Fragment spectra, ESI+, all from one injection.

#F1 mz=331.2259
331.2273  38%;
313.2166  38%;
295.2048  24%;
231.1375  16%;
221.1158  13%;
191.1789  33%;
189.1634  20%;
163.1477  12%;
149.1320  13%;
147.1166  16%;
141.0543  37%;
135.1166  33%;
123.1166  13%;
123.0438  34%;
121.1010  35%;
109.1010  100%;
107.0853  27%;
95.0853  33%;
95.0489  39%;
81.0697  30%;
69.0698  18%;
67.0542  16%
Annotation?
Likely formula C21H30O3 ([M+H]+, ion C21H31O3+). Retention time: 474 s.
Fragment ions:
  67.0542 C5H7+
  69.0698 C5H9+
  81.0697 C6H9+
  95.0489 C6H7O+
  95.0853 C7H11+
  107.0853 C8H11+
  109.1010 C8H13+
  121.1010 C9H13+
  123.0438 C7H7O2+
  123.1166 C9H15+
  135.1166 C10H15+
  141.0543 C7H9O3+
  147.1166 C11H15+
  149.1320 C11H17+
  163.1477 C12H19+
  189.1634 C14H21+
  191.1789 C14H23+
  221.1158 C13H17O3+
  231.1375 C15H19O2+
  295.2048 C21H27O+ (2 H2O lost)
  331.2273 C21H31O3+ precursor

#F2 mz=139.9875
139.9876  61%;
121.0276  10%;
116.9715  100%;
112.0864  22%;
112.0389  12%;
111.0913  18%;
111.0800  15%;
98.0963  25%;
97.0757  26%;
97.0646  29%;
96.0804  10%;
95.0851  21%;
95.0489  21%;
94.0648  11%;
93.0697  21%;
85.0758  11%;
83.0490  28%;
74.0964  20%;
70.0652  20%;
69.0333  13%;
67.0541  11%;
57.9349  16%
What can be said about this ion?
Not annotated. Retention time: 474 s.

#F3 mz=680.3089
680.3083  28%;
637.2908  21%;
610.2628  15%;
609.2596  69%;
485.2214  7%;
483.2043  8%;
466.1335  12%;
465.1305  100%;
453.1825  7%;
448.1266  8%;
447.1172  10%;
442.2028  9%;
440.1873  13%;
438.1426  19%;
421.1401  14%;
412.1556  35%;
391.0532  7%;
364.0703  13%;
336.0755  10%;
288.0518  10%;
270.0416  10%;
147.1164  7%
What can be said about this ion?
Fragments with one fitting formula: 147.1164 C11H15+. Retention time: 472 s.

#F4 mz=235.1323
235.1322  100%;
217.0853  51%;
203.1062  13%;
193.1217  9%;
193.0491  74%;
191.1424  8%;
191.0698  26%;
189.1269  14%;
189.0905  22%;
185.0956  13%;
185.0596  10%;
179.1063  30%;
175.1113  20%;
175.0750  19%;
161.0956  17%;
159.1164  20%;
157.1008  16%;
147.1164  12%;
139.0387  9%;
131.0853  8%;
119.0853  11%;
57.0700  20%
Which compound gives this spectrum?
Ion formula C14H19O3+; adduct and structure open. Retention time: 473 s.
Fragment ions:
  57.0700 C4H9+
  119.0853 C9H11+
  131.0853 C10H11+
  139.0387 C7H7O3+ (C7H12 lost)
  147.1164 C11H15+ (C3H4O3 lost)
  157.1008 C12H13+ (C2H6O3 lost)
  159.1164 C12H15+ (C2H4O3 lost)
  161.0956 C11H13O+ (C3H6O2 lost)
  175.0750 C11H11O2+ (C3H8O lost)
  175.1113 C12H15O+ (C2H4O2 lost)
  179.1063 C11H15O2+ (C3H4O lost)
  185.0956 C13H13O+ (CH6O2 lost)
  189.0905 C12H13O2+ (C2H6O lost)
  189.1269 C13H17O+ (CH2O2 lost)
  191.0698 C11H11O3+ (C3H8 lost)
  191.1424 C13H19O+ (CO2 lost)
  193.1217 C12H17O2+ (C2H2O lost)
  203.1062 C13H15O2+ (CH4O lost)
  235.1322 C14H19O3+ precursor
Candidates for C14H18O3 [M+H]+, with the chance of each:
  CC=C(C)C=C(C)c1oc(=O)cc(OC)c1C 0.07
  Phomenin B, CC=C(C)C=C(C)c1cc(OC)c(C)c(=O)o1 0.04
  other 0.89

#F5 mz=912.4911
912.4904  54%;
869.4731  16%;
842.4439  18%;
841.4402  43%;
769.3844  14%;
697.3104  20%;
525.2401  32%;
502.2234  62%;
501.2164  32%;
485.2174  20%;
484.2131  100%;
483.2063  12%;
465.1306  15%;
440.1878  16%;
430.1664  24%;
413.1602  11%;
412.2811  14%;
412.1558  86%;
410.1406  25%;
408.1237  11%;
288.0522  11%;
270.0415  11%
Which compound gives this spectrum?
Unknown. Retention time: 465 s.

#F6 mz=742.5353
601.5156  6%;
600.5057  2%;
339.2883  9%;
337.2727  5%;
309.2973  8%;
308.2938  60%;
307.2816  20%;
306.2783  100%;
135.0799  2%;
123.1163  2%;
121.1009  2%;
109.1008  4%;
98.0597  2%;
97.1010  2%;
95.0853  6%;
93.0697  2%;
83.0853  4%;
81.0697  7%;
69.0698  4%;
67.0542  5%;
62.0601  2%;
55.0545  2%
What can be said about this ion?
[M+H]+ of C41H76NO8P; a weak lead is LNAPE 18:1/N-18:2, CCCCCC=CCC=CCCCCCCCC(=O)NCCOP(=O)(O)OCC(O)COC(=O)CCCCCCCC=CCCCCCCCC or something close to it. Retention time: 479 s.
Fragment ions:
  67.0542 C5H7+
  69.0698 C5H9+
  81.0697 C6H9+
  95.0853 C7H11+
  306.2783 C20H36NO+
  308.2938 C20H38NO+
  337.2727 C21H37O3+
  339.2883 C21H39O3+
  601.5156 C39H69O4+
Candidates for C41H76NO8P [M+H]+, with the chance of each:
  LNAPE 18:1/N-18:2, CCCCCC=CCC=CCCCCCCCC(=O)NCCOP(=O)(O)OCC(O)COC(=O)CCCCCCCC=CCCCCCCCC 0.56
  other 0.44

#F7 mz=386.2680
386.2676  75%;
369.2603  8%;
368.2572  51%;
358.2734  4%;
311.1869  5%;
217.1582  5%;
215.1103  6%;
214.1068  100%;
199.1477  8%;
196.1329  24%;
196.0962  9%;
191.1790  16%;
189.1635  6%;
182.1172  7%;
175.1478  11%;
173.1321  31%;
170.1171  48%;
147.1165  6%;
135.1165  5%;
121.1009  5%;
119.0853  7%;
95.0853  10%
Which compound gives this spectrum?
Likely formula C24H35NO3 ([M+H]+, ion C24H36NO3+). Retention time: 464 s.
Fragment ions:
  95.0853 C7H11+
  119.0853 C9H11+
  121.1009 C9H13+
  135.1165 C10H15+
  147.1165 C11H15+
  170.1171 C9H16NO2+
  173.1321 C13H17+
  175.1478 C13H19+
  182.1172 C10H16NO2+
  189.1635 C14H21+
  191.1790 C14H23+
  196.0962 C10H14NO3+
  196.1329 C11H18NO2+
  199.1477 C15H19+
  217.1582 C15H21O+
  358.2734 C23H36NO2+ (CO lost)
  368.2572 C24H34NO2+ (H2O lost)
  386.2676 C24H36NO3+ precursor

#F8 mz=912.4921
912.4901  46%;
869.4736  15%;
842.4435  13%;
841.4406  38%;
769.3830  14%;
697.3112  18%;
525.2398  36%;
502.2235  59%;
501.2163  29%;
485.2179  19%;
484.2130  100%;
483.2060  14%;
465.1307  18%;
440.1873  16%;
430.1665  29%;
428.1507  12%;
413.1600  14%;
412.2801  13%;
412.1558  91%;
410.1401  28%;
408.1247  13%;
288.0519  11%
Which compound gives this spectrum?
Unassigned. Retention time: 476 s.

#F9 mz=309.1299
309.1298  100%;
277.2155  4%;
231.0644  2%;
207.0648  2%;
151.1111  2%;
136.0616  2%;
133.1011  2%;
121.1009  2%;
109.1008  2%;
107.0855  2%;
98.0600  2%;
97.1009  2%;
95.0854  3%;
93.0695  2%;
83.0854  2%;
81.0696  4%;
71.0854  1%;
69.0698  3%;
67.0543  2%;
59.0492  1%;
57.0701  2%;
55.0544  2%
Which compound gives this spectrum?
Likely formula C14H22O6 ([M+Na]+, ion C14H22NaO6+). Retention time: 471 s.
Fragment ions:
  55.0544 C4H7+
  57.0701 C4H9+
  59.0492 C3H7O+
  67.0543 C5H7+
  69.0698 C5H9+
  71.0854 C5H11+
  81.0696 C6H9+
  83.0854 C6H11+
  93.0695 C7H9+
  95.0854 C7H11+
  97.1009 C7H13+
  107.0855 C8H11+
  109.1008 C8H13+
  121.1009 C9H13+
  133.1011 C10H13+
  151.1111 C10H15O+
  207.0648 C11H11O4+
  309.1298 C14H22NaO6+ precursor

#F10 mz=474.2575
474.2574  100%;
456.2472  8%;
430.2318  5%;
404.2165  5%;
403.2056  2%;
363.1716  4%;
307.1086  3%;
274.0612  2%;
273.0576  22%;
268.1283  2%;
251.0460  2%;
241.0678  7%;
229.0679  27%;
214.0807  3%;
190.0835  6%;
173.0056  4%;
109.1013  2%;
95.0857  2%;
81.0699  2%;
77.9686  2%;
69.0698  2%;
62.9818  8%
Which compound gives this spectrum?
Tentative composition C21H42NNaO7P+. The call may need more than this one scan. Retention time: 468 s.

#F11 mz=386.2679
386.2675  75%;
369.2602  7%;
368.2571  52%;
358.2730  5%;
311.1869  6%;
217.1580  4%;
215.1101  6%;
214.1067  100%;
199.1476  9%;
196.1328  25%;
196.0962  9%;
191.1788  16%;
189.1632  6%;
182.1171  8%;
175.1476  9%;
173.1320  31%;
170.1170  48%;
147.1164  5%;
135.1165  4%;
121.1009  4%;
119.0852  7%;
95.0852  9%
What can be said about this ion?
Likely formula C24H35NO3 ([M+H]+, ion C24H36NO3+). Retention time: 474 s.
Fragment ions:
  95.0852 C7H11+
  119.0852 C9H11+
  121.1009 C9H13+
  135.1165 C10H15+
  147.1164 C11H15+
  170.1170 C9H16NO2+
  173.1320 C13H17+
  175.1476 C13H19+
  182.1171 C10H16NO2+
  189.1632 C14H21+
  191.1788 C14H23+
  196.0962 C10H14NO3+
  196.1328 C11H18NO2+
  199.1476 C15H19+
  217.1580 C15H21O+
  358.2730 C23H36NO2+ (CO lost)
  368.2571 C24H34NO2+ (H2O lost)
  386.2675 C24H36NO3+ precursor

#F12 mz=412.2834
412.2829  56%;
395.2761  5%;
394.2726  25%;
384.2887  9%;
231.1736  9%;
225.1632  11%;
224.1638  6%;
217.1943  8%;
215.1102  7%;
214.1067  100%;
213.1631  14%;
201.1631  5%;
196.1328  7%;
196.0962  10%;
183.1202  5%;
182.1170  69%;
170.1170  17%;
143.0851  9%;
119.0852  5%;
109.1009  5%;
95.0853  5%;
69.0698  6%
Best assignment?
Ion formula C26H38NO3+; adduct and structure open. Retention time: 472 s.
Fragment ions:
  69.0698 C5H9+
  95.0853 C7H11+
  109.1009 C8H13+
  119.0852 C9H11+
  143.0851 C11H11+
  170.1170 C9H16NO2+
  182.1170 C10H16NO2+
  196.0962 C10H14NO3+
  196.1328 C11H18NO2+
  201.1631 C15H21+
  213.1631 C16H21+
  217.1943 C16H25+
  224.1638 C13H22NO2+
  225.1632 C17H21+
  231.1736 C16H23O+
  384.2887 C25H38NO2+ (CO lost)
  394.2726 C26H36NO2+ (H2O lost)
  412.2829 C26H38NO3+ precursor

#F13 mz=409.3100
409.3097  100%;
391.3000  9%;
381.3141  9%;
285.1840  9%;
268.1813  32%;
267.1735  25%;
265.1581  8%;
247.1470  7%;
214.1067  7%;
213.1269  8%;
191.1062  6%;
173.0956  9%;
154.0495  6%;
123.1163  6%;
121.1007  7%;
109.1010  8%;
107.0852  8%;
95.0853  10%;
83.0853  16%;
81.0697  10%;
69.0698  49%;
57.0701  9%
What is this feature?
Tentative composition C28H41O2+. Retention time: 473 s.
Fragment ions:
  57.0701 C4H9+
  69.0698 C5H9+
  81.0697 C6H9+
  83.0853 C6H11+
  95.0853 C7H11+
  107.0852 C8H11+
  109.1010 C8H13+
  121.1007 C9H13+
  123.1163 C9H15+
  173.0956 C12H13O+
  191.1062 C12H15O2+
  213.1269 C15H17O+
  265.1581 C19H21O+
  267.1735 C19H23O+
  268.1813 C19H24O+•
  285.1840 C19H25O2+
  381.3141 C27H41O+ (CO lost)
  409.3097 C28H41O2+ precursor

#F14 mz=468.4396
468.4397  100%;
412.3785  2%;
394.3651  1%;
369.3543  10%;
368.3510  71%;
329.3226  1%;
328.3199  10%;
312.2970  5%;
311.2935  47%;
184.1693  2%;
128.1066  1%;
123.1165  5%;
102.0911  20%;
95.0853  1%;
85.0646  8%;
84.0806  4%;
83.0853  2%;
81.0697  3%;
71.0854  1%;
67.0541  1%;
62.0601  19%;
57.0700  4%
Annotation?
[M+H]+ of C29H57NO3; probably CCCCCCCCCCCCCCCCCC(=O)OCCN1C(C)(C)CC(O)CC1(C)C or a near isomer. Retention time: 480 s.
Fragment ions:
  57.0700 C4H9+
  62.0601 C2H8NO+
  81.0697 C6H9+
  84.0806 C5H10N+
  85.0646 C5H9O+
  102.0911 C5H12NO+
  123.1165 C9H15+
  311.2935 C20H39O2+
  328.3199 C20H42NO2+
  368.3510 C23H46NO2+
  468.4397 C29H58NO3+ precursor
Candidates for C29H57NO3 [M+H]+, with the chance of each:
  CCCCCCCCCCCCCCCCCC(=O)OCCN1C(C)(C)CC(O)CC1(C)C 0.71
  other 0.29

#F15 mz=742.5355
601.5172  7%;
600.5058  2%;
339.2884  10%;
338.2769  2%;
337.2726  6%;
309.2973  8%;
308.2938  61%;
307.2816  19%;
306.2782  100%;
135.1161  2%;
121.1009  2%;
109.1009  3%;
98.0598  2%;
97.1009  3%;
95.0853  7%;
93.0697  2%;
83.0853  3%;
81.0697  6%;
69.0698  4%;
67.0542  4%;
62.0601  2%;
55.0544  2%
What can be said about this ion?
[M+H]+ of C41H76NO8P; a weak lead is LNAPE 18:1/N-18:2, CCCCCC=CCC=CCCCCCCCC(=O)NCCOP(=O)(O)OCC(O)COC(=O)CCCCCCCC=CCCCCCCCC or something close to it. Class: Glycerophospholipids. Retention time: 468 s.
Fragment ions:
  67.0542 C5H7+
  81.0697 C6H9+
  95.0853 C7H11+
  306.2782 C20H36NO+
  308.2938 C20H38NO+
  337.2726 C21H37O3+
  339.2884 C21H39O3+
  601.5172 C39H69O4+
Candidates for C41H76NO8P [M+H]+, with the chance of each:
  LNAPE 18:1/N-18:2, CCCCCC=CCC=CCCCCCCCC(=O)NCCOP(=O)(O)OCC(O)COC(=O)CCCCCCCC=CCCCCCCCC 0.56
  other 0.44

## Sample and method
Source: Alternaria
Instrument: Q Exactive
This injection: extract: ethyl acetate; method: C18 reverse phase, positive ESI, Q Exactive; material: fungal culture extract; time: 3 weeks
Data set: Chemical and Genetic Fungal Diversity
Keywords: LCMS, ALTERNARIA
